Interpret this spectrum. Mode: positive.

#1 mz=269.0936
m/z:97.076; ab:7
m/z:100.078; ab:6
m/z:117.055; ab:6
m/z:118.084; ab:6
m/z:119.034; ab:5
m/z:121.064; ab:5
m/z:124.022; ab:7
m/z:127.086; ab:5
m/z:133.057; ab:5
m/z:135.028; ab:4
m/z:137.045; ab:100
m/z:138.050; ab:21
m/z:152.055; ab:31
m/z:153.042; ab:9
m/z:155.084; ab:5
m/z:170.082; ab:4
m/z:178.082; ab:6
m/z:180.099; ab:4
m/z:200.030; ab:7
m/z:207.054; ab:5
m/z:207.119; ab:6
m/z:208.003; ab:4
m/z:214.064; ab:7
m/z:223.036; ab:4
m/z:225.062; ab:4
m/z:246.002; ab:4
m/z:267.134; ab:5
Small ions: 117.055 C5H9O3+, 97.076 C5H9N2+. No confident formula. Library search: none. Retention time: 0.7 min.

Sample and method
Organism: Homo sapiens
MS platform: maXis
Study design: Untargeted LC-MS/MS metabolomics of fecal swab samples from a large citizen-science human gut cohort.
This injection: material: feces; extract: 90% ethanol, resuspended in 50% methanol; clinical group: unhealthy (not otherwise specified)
Title: AmericanGut3K dataset
Tags: Fecal
Accession: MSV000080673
